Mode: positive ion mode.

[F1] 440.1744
67.055:5.2 <C5H7+>,81.071:3.9,95.086:12.7 <C7H11+>,109.102:30.9 <C8H13+>,133.101:7.2 <C10H13+>,161.060:5.9 <C10H9O2+>,181.050:61.3 <C9H9O4+>,195.066:7.5 <C10H11O4+>,205.050:13.9 <C11H9O4+>,207.066:6.4 <C11H11O4+>,219.066:14.2 <C12H11O4+>,221.082:3.7,231.102:6.0 <C14H15O3+>,233.081:6.0 <C13H13O4+>,243.138:3.8,245.081:12.7 <C14H13O4+ (loss of C7H17NO3S)>,247.097:4.5 <C14H15O4+ (loss of C7H15NO3S)>,259.097:5.2 <C15H15O4+ (loss of C6H15NO3S)>,261.113:6.1 <C15H17O4+ (loss of C6H13NO3S)>,273.148:12.8 <C17H21O3+ (loss of C4H9NO4S)>,277.107:4.4 <C15H17O5+ (loss of C6H13NO2S)>,289.145:5.3 <C17H21O4+ (loss of C4H9NO3S)>,301.144:31.6 <C18H21O4+ (loss of C3H9NO3S)>,319.154:100.0 <C18H23O5+ (loss of C3H7NO2S)>,377.142:3.3,394.168:5.2,423.149:7.0 <C21H27O7S+ (loss of NH3)>,440.174:79.4 <C21H30NO7S+ precursor>
Call: Best ion formula, uncertain: C21H30NO7S+. Elutes at 3.1 min.

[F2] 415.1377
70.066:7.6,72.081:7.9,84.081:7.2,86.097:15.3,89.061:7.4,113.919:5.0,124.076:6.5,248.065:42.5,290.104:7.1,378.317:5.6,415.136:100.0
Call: Low-mass fragments fit 124.076 C7H10NO+, 89.061 C4H9O2+, 86.097 C5H12N+, 84.081 C5H10N+, 72.081 C4H10N+, 70.066 C4H8N+. Elutes at 3.2 min.

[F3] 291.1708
81.070:3.8,93.070:2.3,105.070:3.8,106.066:2.8,109.065:2.6,119.086:2.1,120.081:4.9 <C8H10N+ (loss of C8H13NO3)>,123.044:6.3 <C7H7O2+ (loss of C9H16N2O)>,131.086:2.5,135.081:2.3,139.039:9.9 <C7H7O3+ (loss of C9H16N2)>,144.102:12.3 <C7H14NO2+ (loss of C9H9NO)>,145.102:2.8,147.044:2.6,149.097:2.8,165.056:2.1,166.086:100.0 <C9H12NO2+ (loss of C7H11NO)>,273.185:5.4
Call: Best ion formula, uncertain: C16H23N2O3+. A better scan would help confirm this. Elutes at 3.2 min.

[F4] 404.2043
70.066:2.3 <C4H8N+>,107.050:2.5 <C7H7O+>,123.045:2.5 <C7H7O2+>,127.844:1.7,180.048:2.3,184.073:1.9,194.064:4.1,251.960:1.9,276.106:13.2,344.183:48.6 <C18H27NNaO4+ (loss of C2H4O2)>,404.205:100.0 <C20H31NNaO6+ precursor>
Call: Best ion formula, uncertain: C20H31NNaO6+. Elutes at 3.3 min.

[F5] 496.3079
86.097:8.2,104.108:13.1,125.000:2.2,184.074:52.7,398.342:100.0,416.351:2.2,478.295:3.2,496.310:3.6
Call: Low-mass fragments fit 104.108 C5H14NO+, 86.097 C5H12N+. Ranked ion formulas (unconfirmed): C27H46NO5S+ (74% of fragment height). Elutes at 3.3 min.

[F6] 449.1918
195.215:5.4,242.141:8.1,243.149:17.1,273.126:6.6,301.154:8.4 <C14H23NO6+•>,302.162:41.3 <C14H24NO6+ (loss of C8H5NO2)>,325.154:12.5 <C16H23NO6+•>,327.170:5.9 <C16H25NO6+•>,343.166:11.0 <C19H23N2O4+ (loss of C3H6O4)>,351.172:8.6 <C21H23N2O3+ (loss of CH6O5)>,353.150:12.3 <C20H21N2O4+ (loss of C2H8O4)>,371.160:41.2 <C20H23N2O5+ (loss of C2H6O3)>,387.191:20.0 <C21H27N2O5+ (loss of CH2O3)>,389.171:9.9 <C20H25N2O6+ (loss of C2H4O2)>,406.192:6.5,431.183:41.6 <C22H27N2O7+ (loss of H2O)>,449.192:100.0 <C22H29N2O8+ precursor>
Call: Best ion formula, uncertain: C22H29N2O8+. Elutes at 3.6 min.

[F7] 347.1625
56.986:2.8,83.883:3.4,93.070:3.2,119.086:6.0 <C9H11+>,124.076:7.1 <C7H10NO+>,166.087:15.6 <C9H12NO2+ (loss of C9H11NO3)>,177.055:9.8 <C10H9O3+ (loss of C8H14N2O2)>,195.066:4.6 <C10H11O4+ (loss of C8H12N2O)>,226.123:3.4,239.231:3.5,241.086:7.6 <C15H13O3+ (loss of C3H10N2O2)>,243.149:100.0 <C15H19N2O+ (loss of C3H4O4)>,269.114:4.0 <C12H17N2O5+ (loss of C6H6)>,283.133:16.9,285.160:4.7 <C17H21N2O2+ (loss of CH2O3)>,287.139:9.4 <C16H19N2O3+ (loss of C2H4O2)>,301.151:11.7,303.171:77.6 <C17H23N2O3+ (loss of CO2)>,311.128:10.7,329.139:24.9
Call: C18H23N2O5+; most likely C18H22N2O5 as [M+H]+. No structure assigned. Elutes at 3.7 min.

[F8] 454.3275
73.088:5.0,81.071:9.6 <C6H9+>,95.061:8.7 <C5H7N2+>,110.072:41.1 <C5H8N3+>,127.836:5.0,156.077:25.1 <C6H10N3O2+>,188.869:7.1,226.754:6.2,283.109:8.3,301.119:11.1,329.114:19.1,329.151:7.8,404.103:6.0,408.325:11.2 <C23H42N3O3+ (loss of CH2O2)>,454.329:100.0 <C24H44N3O5+ precursor>
Call: Best ion formula, uncertain: C24H44N3O5+. Elutes at 3.7 min.

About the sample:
Species: Homo sapiens
Mass spectrometer: Q Exactive
Time: visit T2
Treatment: anti-inflammatory diet
Extract: methanol-water (1:1)
Material: feces
Method: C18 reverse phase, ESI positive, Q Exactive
Clinical group: rheumatoid arthritis
Dataset: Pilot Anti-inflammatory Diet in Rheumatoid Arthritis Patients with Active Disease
